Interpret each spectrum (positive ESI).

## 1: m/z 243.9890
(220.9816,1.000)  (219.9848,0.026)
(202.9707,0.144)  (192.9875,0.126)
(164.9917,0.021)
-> Reads as inorganic or metal-containing ion. (p = 0.80). RT 34 s.

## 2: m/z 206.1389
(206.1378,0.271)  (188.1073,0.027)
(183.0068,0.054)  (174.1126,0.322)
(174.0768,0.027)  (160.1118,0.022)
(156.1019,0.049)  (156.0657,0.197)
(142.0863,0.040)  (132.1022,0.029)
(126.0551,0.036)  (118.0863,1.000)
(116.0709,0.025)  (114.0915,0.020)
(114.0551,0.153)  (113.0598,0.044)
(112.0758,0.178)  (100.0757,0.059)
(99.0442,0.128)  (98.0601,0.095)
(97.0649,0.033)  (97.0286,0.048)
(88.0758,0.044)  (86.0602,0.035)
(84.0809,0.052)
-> Ion C9H20NO4+, likely [M+H]+ of C9H19NO4; structure open. (p = 0.75). RT 64 s.
Fragment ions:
- m/z 84.0809 C5H10N+
- m/z 88.0758 C4H10NO+
- m/z 97.0286 C5H5O2+
- m/z 98.0601 C5H8NO+
- m/z 99.0442 C5H7O2+
- m/z 100.0757 C5H10NO+
- m/z 112.0758 C6H10NO+
- m/z 113.0598 C6H9O2+
- m/z 118.0863 C5H12NO2+
- m/z 156.1019 C8H14NO2+
- m/z 174.1126 C8H16NO3+
- m/z 206.1378 precursor

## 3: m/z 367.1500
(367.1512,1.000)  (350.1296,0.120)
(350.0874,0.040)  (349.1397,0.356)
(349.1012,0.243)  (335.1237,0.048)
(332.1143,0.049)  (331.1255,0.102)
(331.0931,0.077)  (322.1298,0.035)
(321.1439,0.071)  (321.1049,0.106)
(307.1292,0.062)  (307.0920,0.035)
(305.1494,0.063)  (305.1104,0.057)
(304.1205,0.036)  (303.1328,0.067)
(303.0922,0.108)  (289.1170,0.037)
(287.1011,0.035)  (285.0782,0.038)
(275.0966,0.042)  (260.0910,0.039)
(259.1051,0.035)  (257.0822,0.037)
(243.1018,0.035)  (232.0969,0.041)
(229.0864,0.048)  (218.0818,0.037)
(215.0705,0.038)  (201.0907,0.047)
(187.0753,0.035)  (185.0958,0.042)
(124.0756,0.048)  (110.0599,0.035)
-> Neutral losses: H2O to 349.1397, CH2O2 to 321.1439, C2H4O2 to 307.1292, CH2O2 + H2O to 303.1328. Fragments with one fitting formula: 124.0756 C7H10NO+, 110.0599 C6H8NO+. RT 131 s.

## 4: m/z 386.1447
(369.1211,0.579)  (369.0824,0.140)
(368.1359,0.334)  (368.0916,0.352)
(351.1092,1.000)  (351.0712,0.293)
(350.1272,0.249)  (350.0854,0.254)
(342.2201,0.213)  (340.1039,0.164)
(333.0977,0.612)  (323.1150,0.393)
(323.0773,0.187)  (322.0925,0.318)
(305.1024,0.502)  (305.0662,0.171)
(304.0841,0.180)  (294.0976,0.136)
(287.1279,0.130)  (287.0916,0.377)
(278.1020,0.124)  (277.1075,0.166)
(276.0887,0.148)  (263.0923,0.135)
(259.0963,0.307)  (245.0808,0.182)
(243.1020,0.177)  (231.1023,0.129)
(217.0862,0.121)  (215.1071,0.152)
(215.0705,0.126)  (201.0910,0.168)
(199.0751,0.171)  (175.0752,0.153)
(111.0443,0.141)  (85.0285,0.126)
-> The ion is C17H24NO9+. (p = 1.00). RT 133 s.
Fragment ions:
- m/z 85.0285 C4H5O2+
- m/z 111.0443 C6H7O2+
- m/z 175.0752 C11H11O2+
- m/z 199.0751 C13H11O2+
- m/z 201.0910 C13H13O2+
- m/z 215.1071 C14H15O2+
- m/z 217.0862 C13H13O3+
- m/z 231.1023 C14H15O3+
- m/z 243.1020 C15H15O3+
- m/z 245.0808 C14H13O4+
- m/z 259.0963 C15H15O4+
- m/z 263.0923 C14H15O5+
- m/z 277.1075 C15H17O5+
- m/z 278.1020 C14H16NO5+
- m/z 287.0916 C16H15O5+
- m/z 294.0976 C14H16NO6+
- m/z 305.0662 C15H13O7+
- m/z 305.1024 C16H17O6+
- m/z 322.0925 C15H16NO7+
- m/z 323.0773 C15H15O8+
- m/z 333.0977 C17H17O7+
- m/z 340.1039 C15H18NO8+

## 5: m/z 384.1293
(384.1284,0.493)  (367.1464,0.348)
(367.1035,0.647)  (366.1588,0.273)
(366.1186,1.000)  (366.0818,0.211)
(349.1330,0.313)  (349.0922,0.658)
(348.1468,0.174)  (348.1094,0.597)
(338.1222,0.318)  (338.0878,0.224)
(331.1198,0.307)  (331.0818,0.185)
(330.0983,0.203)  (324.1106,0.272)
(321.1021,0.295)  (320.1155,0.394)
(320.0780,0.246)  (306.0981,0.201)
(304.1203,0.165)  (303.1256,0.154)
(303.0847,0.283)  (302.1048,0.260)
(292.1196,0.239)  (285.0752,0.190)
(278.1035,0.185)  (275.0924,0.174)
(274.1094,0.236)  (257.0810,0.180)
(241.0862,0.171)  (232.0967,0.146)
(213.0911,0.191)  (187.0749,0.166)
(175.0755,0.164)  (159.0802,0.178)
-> The ion is C17H22NO9+. RT 134 s.

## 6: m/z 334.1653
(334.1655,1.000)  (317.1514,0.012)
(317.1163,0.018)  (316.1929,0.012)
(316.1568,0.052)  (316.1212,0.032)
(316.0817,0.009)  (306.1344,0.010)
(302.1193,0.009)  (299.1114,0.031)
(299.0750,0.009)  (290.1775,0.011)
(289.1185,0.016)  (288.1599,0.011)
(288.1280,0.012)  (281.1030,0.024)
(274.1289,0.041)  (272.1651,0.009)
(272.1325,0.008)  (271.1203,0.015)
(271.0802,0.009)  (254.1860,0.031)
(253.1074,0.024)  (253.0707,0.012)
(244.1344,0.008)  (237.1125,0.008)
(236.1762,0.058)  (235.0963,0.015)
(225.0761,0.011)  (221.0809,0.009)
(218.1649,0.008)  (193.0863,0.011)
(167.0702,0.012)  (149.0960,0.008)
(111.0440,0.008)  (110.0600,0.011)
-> Neutral losses: C2H4 to 306.1344, CH2O2 to 288.1599. Fragments with one fitting formula: 149.0960 C10H13O+, 111.0440 C6H7O2+, 110.0600 C6H8NO+. RT 180 s.

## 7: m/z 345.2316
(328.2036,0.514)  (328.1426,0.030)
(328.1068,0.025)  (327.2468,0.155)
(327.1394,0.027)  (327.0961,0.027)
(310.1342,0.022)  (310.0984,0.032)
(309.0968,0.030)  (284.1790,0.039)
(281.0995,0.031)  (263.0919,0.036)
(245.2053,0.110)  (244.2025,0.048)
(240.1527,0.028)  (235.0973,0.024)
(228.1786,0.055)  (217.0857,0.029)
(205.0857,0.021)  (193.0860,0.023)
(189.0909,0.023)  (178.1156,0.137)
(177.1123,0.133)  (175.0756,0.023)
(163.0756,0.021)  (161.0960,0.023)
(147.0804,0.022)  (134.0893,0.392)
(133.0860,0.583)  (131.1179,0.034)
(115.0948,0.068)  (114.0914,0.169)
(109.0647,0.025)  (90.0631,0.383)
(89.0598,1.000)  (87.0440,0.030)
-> Likely heptaethylene glycol, OCCOCCOCCOCCOCCOCCOCCO (C14H30O8, [M+NH4]+). Likely class: Organooxygen compounds. The selected precursor is its M+1 isotope peak. (p = 0.89). RT 200 s.

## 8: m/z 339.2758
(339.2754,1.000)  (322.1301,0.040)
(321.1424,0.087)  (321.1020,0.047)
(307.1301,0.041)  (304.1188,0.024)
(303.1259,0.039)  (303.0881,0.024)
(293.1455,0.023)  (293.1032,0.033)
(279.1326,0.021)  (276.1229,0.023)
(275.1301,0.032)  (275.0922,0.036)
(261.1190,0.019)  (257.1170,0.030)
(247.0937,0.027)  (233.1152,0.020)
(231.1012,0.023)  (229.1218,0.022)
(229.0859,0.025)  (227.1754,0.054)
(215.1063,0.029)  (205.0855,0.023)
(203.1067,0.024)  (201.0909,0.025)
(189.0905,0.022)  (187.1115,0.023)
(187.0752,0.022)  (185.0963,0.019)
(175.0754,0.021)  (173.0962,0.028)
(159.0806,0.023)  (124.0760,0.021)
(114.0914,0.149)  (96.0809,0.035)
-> Fragments with one fitting formula: 124.0760 C7H10NO+, 114.0914 C6H12NO+, 96.0809 C6H10N+. RT 209 s.

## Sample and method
Source given for the study: environmental samples
Instrument: Q Exactive
Run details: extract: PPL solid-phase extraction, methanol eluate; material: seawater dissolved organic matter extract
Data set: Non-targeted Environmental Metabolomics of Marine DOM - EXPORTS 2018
